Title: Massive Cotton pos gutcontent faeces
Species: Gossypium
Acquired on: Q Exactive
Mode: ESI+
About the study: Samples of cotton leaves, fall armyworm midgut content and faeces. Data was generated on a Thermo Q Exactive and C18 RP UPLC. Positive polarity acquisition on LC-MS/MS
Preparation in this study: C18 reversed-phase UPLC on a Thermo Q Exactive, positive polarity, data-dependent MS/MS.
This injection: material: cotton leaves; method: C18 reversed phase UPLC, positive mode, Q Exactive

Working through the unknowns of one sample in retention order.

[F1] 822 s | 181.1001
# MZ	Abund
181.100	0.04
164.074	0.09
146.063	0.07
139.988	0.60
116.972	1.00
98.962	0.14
Best ion formula, uncertain: C6H17N2O2S+. The call may need more than this one scan. Some main peaks are unassigned, so the spectrum may be mixed.

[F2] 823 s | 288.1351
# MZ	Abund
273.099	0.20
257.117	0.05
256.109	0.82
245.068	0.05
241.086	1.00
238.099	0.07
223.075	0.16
Losses from the precursor: CH4O to 256.109. Candidate ion formulas, none certain: C15H18N3O3+ 0.23. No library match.

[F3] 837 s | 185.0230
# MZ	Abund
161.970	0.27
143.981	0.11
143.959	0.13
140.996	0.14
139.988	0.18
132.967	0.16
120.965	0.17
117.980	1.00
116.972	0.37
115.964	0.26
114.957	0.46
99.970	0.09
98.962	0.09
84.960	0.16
Reads as inorganic or metal-containing ion. Confidence 0.80.

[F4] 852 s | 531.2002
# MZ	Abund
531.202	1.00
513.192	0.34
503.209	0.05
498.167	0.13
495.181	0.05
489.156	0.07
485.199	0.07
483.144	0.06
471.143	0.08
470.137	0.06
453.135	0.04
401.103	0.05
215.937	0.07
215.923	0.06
Losses from the precursor: H2O to 513.192, CO to 503.209, 2 H2O to 495.181, C3H6 to 489.156. Candidate ion formulas, none certain: C31H31O8+ 0.87. If C31H31O8+: main product ions: 513.192 C31H29O7+, 503.209 C30H31O7+, 495.181 C31H27O6+, 489.156 C28H25O8+, 485.199 C30H29O6+, 483.144 C29H23O7+, 453.135 C28H21O6+, 401.103 C24H17O6+. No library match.

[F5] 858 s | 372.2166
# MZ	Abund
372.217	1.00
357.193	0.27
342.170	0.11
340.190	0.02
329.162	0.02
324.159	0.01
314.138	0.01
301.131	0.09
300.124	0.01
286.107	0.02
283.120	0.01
Best ion formula, uncertain: C22H30NO4+. Confidence 0.86.
Assigned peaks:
m/z 372.217 C22H30NO4+ precursor
m/z 357.193 C21H27NO4+•
m/z 342.170 C20H24NO4+ (C2H6 lost)
m/z 324.159 C20H22NO3+ (C2H8O lost)
m/z 314.138 C18H20NO4+ (C4H10 lost)
m/z 301.131 C17H19NO4+•
m/z 300.124 C17H18NO4+ (C5H12 lost)

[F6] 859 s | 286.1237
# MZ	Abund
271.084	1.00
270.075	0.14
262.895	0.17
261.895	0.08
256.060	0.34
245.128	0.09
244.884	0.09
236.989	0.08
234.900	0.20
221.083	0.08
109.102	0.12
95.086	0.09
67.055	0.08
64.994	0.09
Low-mass fragments fit 109.102 C8H13+, 95.086 C7H11+, 67.055 C5H7+. No formula scored well. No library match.

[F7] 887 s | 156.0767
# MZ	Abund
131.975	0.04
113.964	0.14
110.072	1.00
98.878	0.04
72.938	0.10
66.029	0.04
Likely histidine, NC(Cc1c[nH]cn1)C(=O)O (C6H9N3O2, [M+H]+). Likely class: Carboxylic acids and derivatives. Confidence 0.89.
Assigned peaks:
m/z 110.072 C5H8N3+ histidine immonium
Possible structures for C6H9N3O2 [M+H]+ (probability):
histidine, NC(Cc1c[nH]cn1)C(=O)O 89%
other 11%

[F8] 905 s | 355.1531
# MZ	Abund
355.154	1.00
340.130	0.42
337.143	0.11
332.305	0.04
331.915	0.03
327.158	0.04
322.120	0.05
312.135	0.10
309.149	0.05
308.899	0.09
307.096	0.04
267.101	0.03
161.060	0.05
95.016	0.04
Losses from the precursor: H2O to 337.143, CH2O2 to 309.149. Candidate ion formulas, none certain: C13H27N2O7S+ 0.09. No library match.
